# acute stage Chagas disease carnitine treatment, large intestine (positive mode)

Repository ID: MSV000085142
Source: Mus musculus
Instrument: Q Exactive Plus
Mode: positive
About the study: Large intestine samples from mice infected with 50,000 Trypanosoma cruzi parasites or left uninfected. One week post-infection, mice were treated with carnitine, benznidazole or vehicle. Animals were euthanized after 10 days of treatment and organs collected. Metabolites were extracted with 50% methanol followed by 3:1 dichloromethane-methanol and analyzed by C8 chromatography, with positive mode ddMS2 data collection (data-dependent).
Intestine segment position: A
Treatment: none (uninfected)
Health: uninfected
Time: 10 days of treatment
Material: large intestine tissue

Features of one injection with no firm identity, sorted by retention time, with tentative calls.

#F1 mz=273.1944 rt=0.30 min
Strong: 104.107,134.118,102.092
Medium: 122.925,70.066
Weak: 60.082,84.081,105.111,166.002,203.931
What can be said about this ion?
Small ions: 104.107 C5H14NO+, 102.092 C5H12NO+, 70.066 C4H8N+. Often a marker: 104.107 (choline); isomers are possible. Formula: undetermined. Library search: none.

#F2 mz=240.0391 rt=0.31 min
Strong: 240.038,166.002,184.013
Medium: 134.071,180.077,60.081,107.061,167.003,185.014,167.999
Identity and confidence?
Small ions: 60.081 C3H10N+. Formula: undetermined. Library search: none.

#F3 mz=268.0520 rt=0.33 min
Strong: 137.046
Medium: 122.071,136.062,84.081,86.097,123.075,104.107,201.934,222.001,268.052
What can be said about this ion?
Formula: undetermined. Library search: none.

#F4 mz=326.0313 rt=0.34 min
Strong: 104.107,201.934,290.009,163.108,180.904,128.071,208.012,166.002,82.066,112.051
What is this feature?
Small ions: 112.051 C4H6N3O+, 104.107 C5H14NO+, 82.066 C5H8N+. Often a marker: 104.107 (choline); isomers are possible. Formula: undetermined. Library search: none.

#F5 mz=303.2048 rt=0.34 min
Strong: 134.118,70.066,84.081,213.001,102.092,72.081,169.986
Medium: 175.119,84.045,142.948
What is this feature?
Small ions: 134.118 C6H16NO2+, 102.092 C5H12NO+, 84.081 C5H10N+, 84.045 C4H6NO+, 72.081 C4H10N+, 70.066 C4H8N+. Often a marker: 84.081 (lysine or pipecolate immonium), 84.045 (glutamate or glutamine fragment), 70.066 (proline immonium); isomers are possible. Formula: undetermined. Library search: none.

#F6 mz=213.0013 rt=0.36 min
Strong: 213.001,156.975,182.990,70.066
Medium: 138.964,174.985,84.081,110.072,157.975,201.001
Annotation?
Losses from the precursor: CH2O to 182.990. Formula: undetermined. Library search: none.

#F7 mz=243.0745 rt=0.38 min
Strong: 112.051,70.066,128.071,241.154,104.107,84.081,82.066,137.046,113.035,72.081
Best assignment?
Best ion formula, uncertain: C11H12N2NaO3+. This ion alone may not settle the call. Confidence 0.54.
Assigned peaks: 128.071: C6H10NO2+ (C5H2NNaO lost) | 113.035: C4H5N2O2+ (C7H7NaO lost) | 84.081: C5H10N+ (C6H2NNaO3 lost) | 82.066: C5H8N+ (C6H4NNaO3 lost) | 70.066: C4H8N+ (C7H4NNaO3 lost)

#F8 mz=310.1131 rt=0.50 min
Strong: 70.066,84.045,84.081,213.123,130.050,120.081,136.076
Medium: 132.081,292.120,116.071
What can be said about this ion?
Ion C11H20NO9+, likely [M+H]+ of C11H19NO9; structure open. A better scan would help confirm this. Confidence 0.88.
Possible structures for C11H19NO9 [M+H]+ (probability): N-acetylneuraminate, CC(=O)NC1C(O)CC(O)(C(=O)O)OC1C(O)C(O)CO (30%) | Aceneuramic acid, CC(=O)NC(C(O)CC(=O)C(=O)O)C(O)C(O)C(O)CO (10%) | CC(=O)NC(C(O)C(O)CO)C1OC(O)(C(=O)O)CC1O (8%) | CC(=O)NC1C(C(=O)O)OC(C(O)C(O)CO)C(O)C1O (3%) | CC(=O)NC1C(O)CC(O)(C(=O)O)OC(C(O)CO)C1O (3%) | other (46%)
Assigned peaks: 136.076: C8H10NO+ (C3H10O8 lost) | 132.081: C9H10N+ (C2H10O9 lost) | 130.050: C5H8NO3+ (C6H12O6 lost) | 120.081: C8H10N+ (C3H10O9 lost) | 116.071: C5H10NO2+ (C6H10O7 lost) | 84.081: C5H10N+ | 84.045: C4H6NO+ | 70.066: C4H8N+

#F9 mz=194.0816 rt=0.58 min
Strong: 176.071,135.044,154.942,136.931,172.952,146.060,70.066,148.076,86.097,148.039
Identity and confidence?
Best ion formula, uncertain: C10H12NO3+. Confidence 0.78.
Assigned peaks: 176.071: C10H10NO2+ (H2O lost) | 148.076: C9H10NO+ (CH2O2 lost) | 148.039: C8H6NO2+ (C2H6O lost) | 146.060: C9H8NO+ (CH4O2 lost) | 135.044: C8H7O2+ (C2H5NO lost) | 70.066: C4H8N+ (C6H4O3 lost)

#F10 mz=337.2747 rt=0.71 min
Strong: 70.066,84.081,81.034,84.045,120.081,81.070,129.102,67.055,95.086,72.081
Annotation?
Small ions: 120.081 C8H10N+, 95.086 C7H11+, 84.081 C5H10N+, 84.045 C4H6NO+, 81.070 C6H9+, 81.034 C5H5O+, 72.081 C4H10N+, 70.066 C4H8N+, 67.055 C5H7+. Often a marker: 120.081 (phenylalanine immonium), 84.081 (lysine or pipecolate immonium), 84.045 (glutamate or glutamine fragment); isomers are possible. Formula: undetermined. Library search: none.

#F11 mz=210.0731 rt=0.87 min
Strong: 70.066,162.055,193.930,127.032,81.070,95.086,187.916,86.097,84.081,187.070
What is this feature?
Small ions: 86.097 C5H12N+, 84.081 C5H10N+, 81.070 C6H9+, 70.066 C4H8N+. Often a marker: 86.097 (leucine or isoleucine immonium), 84.081 (lysine or pipecolate immonium), 70.066 (proline immonium); isomers are possible. Formula: undetermined. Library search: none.

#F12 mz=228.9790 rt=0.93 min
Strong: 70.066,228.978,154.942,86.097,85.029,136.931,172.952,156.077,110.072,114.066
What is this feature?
Formula: undetermined. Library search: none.

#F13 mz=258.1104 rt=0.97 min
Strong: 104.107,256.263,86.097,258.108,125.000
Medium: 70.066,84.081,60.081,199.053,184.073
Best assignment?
Small ions: 104.107 C5H14NO+, 86.097 C5H12N+, 84.081 C5H10N+, 70.066 C4H8N+, 60.081 C3H10N+. Often a marker: 104.107 (choline), 70.066 (proline immonium); isomers are possible. Formula: undetermined. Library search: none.

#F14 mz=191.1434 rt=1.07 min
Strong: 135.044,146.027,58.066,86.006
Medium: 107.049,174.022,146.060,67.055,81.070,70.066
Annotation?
Small ions: 107.049 C7H7O+, 81.070 C6H9+, 67.055 C5H7+. Formula: undetermined. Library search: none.

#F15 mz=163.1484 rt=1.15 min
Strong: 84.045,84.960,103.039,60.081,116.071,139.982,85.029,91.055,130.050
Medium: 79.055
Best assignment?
Best ion formula, uncertain: C12H19+. This spectrum alone may not be enough to confirm it. Some main peaks are unassigned, so the spectrum may be mixed.

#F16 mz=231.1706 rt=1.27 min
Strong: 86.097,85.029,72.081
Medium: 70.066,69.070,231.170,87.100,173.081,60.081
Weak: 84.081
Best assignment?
[M+H]+ of C11H22N2O3; a weak lead is ValylIsoleucine, CCC(C)C(NC(=O)C(N)C(C)C)C(=O)O or something close to it. Confidence 0.51.
Assigned peaks: 231.170: C11H23N2O3+ (precursor) | 86.097: C5H12N+ (C6H11NO3 lost) | 85.029: C4H5O2+ (C7H18N2O lost) | 84.081: C5H10N+ (C6H13NO3 lost) | 72.081: C4H10N+ (C7H13NO3 lost) | 70.066: C4H8N+ (C7H15NO3 lost) | 69.070: C5H9+ (C6H14N2O3 lost) | 60.081: C3H10N+ (C8H13NO3 lost)

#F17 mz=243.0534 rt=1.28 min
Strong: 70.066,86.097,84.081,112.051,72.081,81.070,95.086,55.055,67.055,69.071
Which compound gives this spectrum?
Small ions: 95.086 C7H11+, 84.081 C5H10N+, 81.070 C6H9+, 72.081 C4H10N+, 70.066 C4H8N+, 69.071 C5H9+, 67.055 C5H7+, 55.055 C4H7+. Often a marker: 84.081 (lysine or pipecolate immonium), 70.066 (proline immonium); isomers are possible. Candidate ion formulas, none certain: C10H12ClN2O3+ 0.20. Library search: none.

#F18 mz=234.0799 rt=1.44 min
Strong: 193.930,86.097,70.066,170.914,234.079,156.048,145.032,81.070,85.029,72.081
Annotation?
Best ion formula, uncertain: C9H16NO4S+. This spectrum alone may not be enough to confirm it. Confidence 0.66.
Assigned peaks: 234.079: C9H16NO4S+ (precursor) | 156.048: C7H10NOS+ (C2H6O3 lost) | 145.032: C6H9O2S+ (C3H7NO2 lost) | 86.097: C5H12N+ (C4H4O4S lost) | 85.029: C4H5O2+ (C5H11NO2S lost) | 81.070: C6H9+ (C3H7NO4S lost) | 72.081: C4H10N+ (C5H6O4S lost) | 70.066: C4H8N+ (C5H8O4S lost)

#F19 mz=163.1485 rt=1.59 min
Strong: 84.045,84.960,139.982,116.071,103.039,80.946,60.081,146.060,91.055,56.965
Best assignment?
Best ion formula, uncertain: C12H19+. Possibly formed in the source. Some main peaks are unassigned, so the spectrum may be mixed.

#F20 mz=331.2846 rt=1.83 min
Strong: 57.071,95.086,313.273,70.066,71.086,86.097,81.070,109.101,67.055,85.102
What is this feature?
Small ions: 109.101 C8H13+, 95.086 C7H11+, 86.097 C5H12N+, 85.102 C6H13+, 81.070 C6H9+, 71.086 C5H11+, 70.066 C4H8N+, 67.055 C5H7+, 57.071 C4H9+. Often a marker: 86.097 (leucine or isoleucine immonium), 70.066 (proline immonium); isomers are possible. Formula: undetermined. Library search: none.

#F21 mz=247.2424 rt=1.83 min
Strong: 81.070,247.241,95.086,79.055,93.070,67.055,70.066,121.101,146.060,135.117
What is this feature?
Small ions: 135.117 C10H15+, 121.101 C9H13+, 95.086 C7H11+, 93.070 C7H9+, 81.070 C6H9+, 79.055 C6H7+, 67.055 C5H7+. Formula: undetermined. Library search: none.

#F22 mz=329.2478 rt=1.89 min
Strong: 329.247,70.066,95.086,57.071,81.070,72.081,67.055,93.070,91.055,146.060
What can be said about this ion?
Small ions: 95.086 C7H11+, 93.070 C7H9+, 91.055 C7H7+, 81.070 C6H9+, 72.081 C4H10N+, 70.066 C4H8N+, 67.055 C5H7+, 57.071 C4H9+. Often a marker: 91.055 (benzyl or tropylium), 70.066 (proline immonium); isomers are possible. Formula: undetermined. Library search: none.

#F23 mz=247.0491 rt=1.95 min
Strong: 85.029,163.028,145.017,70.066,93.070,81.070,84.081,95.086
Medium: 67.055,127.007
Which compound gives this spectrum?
Small ions: 95.086 C7H11+, 93.070 C7H9+, 85.029 C4H5O2+, 84.081 C5H10N+, 81.070 C6H9+, 70.066 C4H8N+, 67.055 C5H7+. Often a marker: 84.081 (lysine or pipecolate immonium), 70.066 (proline immonium); isomers are possible. Formula: undetermined. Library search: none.

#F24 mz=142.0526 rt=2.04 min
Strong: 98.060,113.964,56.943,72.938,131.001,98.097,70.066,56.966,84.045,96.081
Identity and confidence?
Ion C6H8NO3+, likely [M+H]+ of C6H7NO3; structure open. Some main peaks are unassigned, so the spectrum may be mixed.

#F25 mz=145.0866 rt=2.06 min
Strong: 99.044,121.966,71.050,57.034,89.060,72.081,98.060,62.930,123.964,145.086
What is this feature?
Losses from the precursor: C2H6O to 99.044. Small ions: 99.044 C5H7O2+, 98.060 C5H8NO+, 89.060 C4H9O2+, 72.081 C4H10N+, 71.050 C4H7O+, 57.034 C3H5O+. Often a marker: 89.060 (polyethylene glycol unit); isomers are possible. Formula: undetermined. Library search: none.

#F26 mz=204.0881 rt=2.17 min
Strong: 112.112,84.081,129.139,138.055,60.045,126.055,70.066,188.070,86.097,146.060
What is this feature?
Best ion formula, uncertain: C8H14NO5+. A better scan would help confirm this. Confidence 0.53.
Possible structures for C8H15NO6 [M+H-H2O]+ (probability): N-acetylglucosamine, CC(=O)NC1C(O)OC(CO)C(O)C1O (30%) | other (70%)
Assigned peaks: 138.055: C7H8NO2+ (CH6O3 lost) | 126.055: C6H8NO2+ (C2H6O3 lost) | 86.097: C5H12N+ (C3H2O5 lost) | 84.081: C5H10N+ (C3H4O5 lost) | 70.066: C4H8N+ (C4H6O5 lost) | 60.045: C2H6NO+ (C6H8O4 lost)

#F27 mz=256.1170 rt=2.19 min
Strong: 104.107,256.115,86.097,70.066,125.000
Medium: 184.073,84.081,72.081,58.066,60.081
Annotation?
Best ion formula, uncertain: C12H18NO5+. This spectrum alone may not be enough to confirm it. Confidence 0.53.
Possible structures for C12H17NO5 [M+H]+ (probability): 2-furoylcarnitine, C[N+](C)(C)CC(CC(=O)[O-])OC(=O)c1ccco1 (27%) | other (73%)
Assigned peaks: 184.073: C9H12O4+• | 104.107: C5H14NO+ (C7H4O4 lost) | 86.097: C5H12N+ (C7H6O5 lost) | 84.081: C5H10N+ (C7H8O5 lost) | 72.081: C4H10N+ (C8H8O5 lost) | 70.066: C4H8N+ (C8H10O5 lost) | 60.081: C3H10N+ (C9H8O5 lost) | 58.066: C3H8N+ (C9H10O5 lost)

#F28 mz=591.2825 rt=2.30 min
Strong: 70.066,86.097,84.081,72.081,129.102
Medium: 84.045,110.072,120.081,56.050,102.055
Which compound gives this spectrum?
Small ions: 120.081 C8H10N+, 110.072 C5H8N3+, 102.055 C4H8NO2+, 86.097 C5H12N+, 84.081 C5H10N+, 84.045 C4H6NO+, 72.081 C4H10N+, 70.066 C4H8N+, 56.050 C3H6N+. Often a marker: 86.097 (leucine or isoleucine immonium), 84.081 (lysine or pipecolate immonium), 84.045 (glutamate or glutamine fragment); isomers are possible. Formula: undetermined. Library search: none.

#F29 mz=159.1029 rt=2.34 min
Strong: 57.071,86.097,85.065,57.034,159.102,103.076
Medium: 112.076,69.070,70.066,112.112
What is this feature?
Small ions: 103.076 C5H11O2+, 85.065 C5H9O+, 69.070 C5H9+, 57.071 C4H9+, 57.034 C3H5O+. Formula: undetermined. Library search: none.

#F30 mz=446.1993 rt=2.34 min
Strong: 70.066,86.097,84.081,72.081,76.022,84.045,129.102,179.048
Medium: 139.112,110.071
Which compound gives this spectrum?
Small ions: 110.071 C5H8N3+, 86.097 C5H12N+, 84.081 C5H10N+, 84.045 C4H6NO+, 72.081 C4H10N+, 70.066 C4H8N+. Often a marker: 110.071 (histidine immonium), 86.097 (leucine or isoleucine immonium), 84.081 (lysine or pipecolate immonium); isomers are possible. Formula: undetermined. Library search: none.
